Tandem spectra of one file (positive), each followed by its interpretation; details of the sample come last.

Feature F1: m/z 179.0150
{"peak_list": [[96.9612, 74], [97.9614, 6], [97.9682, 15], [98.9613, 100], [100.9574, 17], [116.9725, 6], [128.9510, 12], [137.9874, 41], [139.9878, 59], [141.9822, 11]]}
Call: Likely inorganic or metal-containing ion. Confidence 0.80. Observed at 3.1 min.

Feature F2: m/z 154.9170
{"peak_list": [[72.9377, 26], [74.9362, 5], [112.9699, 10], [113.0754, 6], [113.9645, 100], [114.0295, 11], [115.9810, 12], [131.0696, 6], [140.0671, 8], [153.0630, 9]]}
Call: Likely inorganic or metal-containing ion. Confidence 0.80. Observed at 3.1 min.

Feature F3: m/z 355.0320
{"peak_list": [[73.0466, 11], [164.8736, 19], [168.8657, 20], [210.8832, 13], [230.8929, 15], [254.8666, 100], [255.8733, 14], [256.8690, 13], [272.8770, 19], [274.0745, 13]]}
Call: Likely inorganic or metal-containing ion. Confidence 0.65. Observed at 3.1 min.

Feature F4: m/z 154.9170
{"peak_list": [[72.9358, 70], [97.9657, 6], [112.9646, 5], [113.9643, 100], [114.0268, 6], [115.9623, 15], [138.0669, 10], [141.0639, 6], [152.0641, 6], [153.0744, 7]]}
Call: Likely inorganic or metal-containing ion. Confidence 0.80. Observed at 3.1 min.

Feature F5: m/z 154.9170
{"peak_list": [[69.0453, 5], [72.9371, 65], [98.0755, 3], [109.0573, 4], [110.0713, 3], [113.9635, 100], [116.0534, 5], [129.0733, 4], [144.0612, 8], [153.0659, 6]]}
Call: Likely inorganic or metal-containing ion. Confidence 0.80. Observed at 3.1 min.

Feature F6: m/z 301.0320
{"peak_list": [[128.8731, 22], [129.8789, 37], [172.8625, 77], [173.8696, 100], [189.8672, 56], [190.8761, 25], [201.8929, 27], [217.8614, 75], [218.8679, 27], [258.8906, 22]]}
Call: Likely inorganic or metal-containing ion. Confidence 0.65. Observed at 3.2 min.

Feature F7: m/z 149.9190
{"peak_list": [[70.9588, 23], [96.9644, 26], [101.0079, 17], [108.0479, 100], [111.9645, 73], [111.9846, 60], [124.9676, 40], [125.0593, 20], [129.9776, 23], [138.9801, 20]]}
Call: Unassigned. Observed at 3.2 min.

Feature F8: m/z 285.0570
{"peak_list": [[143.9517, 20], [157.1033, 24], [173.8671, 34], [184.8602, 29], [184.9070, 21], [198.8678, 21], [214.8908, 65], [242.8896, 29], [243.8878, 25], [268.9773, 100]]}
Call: Likely inorganic or metal-containing ion. Confidence 0.65. Observed at 3.2 min.

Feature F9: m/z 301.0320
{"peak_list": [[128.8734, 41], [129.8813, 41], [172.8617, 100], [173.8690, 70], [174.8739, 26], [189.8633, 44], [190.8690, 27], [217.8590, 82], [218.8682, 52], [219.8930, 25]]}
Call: Likely inorganic or metal-containing ion. Confidence 0.65. Observed at 3.2 min.

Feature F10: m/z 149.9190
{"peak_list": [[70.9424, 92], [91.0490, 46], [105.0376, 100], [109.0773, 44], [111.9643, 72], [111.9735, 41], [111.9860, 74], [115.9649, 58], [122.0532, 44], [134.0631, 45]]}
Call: Unknown. Observed at 3.2 min.

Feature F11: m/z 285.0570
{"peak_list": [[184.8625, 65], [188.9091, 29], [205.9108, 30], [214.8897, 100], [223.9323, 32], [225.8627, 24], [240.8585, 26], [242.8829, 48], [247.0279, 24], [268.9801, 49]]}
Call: Likely inorganic or metal-containing ion. Confidence 0.65. Observed at 3.2 min.

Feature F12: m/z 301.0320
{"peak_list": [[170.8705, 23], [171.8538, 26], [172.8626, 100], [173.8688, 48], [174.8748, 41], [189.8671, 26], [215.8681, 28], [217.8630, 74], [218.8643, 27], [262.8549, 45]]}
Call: Likely inorganic or metal-containing ion. Confidence 0.65. Observed at 3.2 min.

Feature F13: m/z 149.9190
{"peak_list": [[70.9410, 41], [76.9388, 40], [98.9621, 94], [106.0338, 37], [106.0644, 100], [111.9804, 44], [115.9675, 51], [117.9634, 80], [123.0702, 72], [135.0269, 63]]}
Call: No confident match or formula. Observed at 3.2 min.

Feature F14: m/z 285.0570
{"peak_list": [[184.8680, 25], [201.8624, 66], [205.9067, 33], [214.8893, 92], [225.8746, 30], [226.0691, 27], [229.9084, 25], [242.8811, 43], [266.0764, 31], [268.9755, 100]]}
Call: Likely inorganic or metal-containing ion. Confidence 0.65. Observed at 3.2 min.

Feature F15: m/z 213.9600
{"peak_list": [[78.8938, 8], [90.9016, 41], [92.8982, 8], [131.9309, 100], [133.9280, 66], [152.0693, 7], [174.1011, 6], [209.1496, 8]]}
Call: Likely inorganic or metal-containing ion. Confidence 0.80. Observed at 3.2 min.

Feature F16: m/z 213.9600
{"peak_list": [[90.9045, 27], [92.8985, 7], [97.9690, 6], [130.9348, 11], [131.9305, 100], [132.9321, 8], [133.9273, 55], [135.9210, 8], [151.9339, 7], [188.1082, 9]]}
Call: Likely inorganic or metal-containing ion. Confidence 0.80. Observed at 3.2 min.

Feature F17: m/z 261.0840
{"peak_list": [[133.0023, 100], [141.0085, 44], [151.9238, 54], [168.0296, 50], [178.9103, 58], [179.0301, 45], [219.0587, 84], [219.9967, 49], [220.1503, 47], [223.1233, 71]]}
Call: No annotation. Observed at 3.2 min.

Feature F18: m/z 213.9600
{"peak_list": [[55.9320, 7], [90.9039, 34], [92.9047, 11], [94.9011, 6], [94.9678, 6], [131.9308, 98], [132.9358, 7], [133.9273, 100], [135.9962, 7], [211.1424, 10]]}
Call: Likely inorganic or metal-containing ion. Confidence 0.65. Observed at 3.2 min.

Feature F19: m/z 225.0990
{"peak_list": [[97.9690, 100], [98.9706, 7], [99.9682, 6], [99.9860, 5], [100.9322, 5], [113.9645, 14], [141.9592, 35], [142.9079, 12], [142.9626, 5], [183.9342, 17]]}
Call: Likely inorganic or metal-containing ion. Confidence 0.80. Observed at 3.3 min.

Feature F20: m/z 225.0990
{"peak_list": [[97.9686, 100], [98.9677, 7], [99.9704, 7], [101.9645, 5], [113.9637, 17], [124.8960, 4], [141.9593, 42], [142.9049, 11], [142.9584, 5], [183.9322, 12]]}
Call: Likely inorganic or metal-containing ion. Confidence 0.80. Observed at 3.3 min.

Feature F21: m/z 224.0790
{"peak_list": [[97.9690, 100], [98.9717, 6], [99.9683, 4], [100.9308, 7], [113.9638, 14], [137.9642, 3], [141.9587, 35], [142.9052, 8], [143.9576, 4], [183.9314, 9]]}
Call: Likely inorganic or metal-containing ion. Confidence 0.80. Observed at 3.3 min.

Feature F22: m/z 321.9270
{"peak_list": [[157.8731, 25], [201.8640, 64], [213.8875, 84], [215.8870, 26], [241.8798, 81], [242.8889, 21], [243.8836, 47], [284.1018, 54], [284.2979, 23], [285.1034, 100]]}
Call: Likely inorganic or metal-containing ion. Confidence 0.65. Observed at 3.3 min.

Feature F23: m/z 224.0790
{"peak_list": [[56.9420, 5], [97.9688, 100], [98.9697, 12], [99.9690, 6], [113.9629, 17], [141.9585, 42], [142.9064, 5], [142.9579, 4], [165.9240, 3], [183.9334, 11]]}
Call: Likely inorganic or metal-containing ion. Confidence 0.80. Observed at 3.3 min.

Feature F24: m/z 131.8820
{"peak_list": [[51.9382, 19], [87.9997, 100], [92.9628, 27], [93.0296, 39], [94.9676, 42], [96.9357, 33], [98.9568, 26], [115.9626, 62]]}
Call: Likely inorganic or metal-containing ion. Confidence 0.65. Observed at 3.3 min.

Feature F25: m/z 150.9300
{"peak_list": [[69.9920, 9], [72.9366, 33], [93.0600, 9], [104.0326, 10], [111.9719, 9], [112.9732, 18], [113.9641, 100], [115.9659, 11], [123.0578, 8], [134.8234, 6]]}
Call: Likely inorganic or metal-containing ion. Confidence 0.65. Observed at 3.4 min.

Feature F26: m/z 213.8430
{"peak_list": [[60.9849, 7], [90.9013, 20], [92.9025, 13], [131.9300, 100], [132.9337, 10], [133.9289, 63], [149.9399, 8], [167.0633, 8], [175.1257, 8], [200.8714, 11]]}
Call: Likely inorganic or metal-containing ion. Confidence 0.65. Observed at 3.4 min.

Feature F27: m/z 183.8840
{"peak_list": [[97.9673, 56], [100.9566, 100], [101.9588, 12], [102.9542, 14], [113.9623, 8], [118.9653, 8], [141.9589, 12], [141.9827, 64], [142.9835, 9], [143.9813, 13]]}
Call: Likely inorganic or metal-containing ion. Confidence 0.80. Observed at 3.4 min.

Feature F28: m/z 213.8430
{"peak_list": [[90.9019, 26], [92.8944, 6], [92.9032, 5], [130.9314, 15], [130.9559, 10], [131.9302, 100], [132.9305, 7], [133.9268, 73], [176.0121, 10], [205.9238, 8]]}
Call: Likely inorganic or metal-containing ion. Confidence 0.80. Observed at 3.4 min.

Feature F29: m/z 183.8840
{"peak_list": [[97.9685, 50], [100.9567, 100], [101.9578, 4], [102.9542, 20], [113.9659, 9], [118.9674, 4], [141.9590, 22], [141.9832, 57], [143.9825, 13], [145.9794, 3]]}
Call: Likely inorganic or metal-containing ion. Confidence 0.80. Observed at 3.4 min.

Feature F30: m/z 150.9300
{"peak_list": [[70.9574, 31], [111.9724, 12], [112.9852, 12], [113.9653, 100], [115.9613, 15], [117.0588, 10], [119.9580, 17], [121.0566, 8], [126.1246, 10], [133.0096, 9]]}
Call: Likely inorganic or metal-containing ion. Confidence 0.65. Observed at 3.4 min.

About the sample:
MS platform: Xevo TQ MS
Run type: blank
Dataset: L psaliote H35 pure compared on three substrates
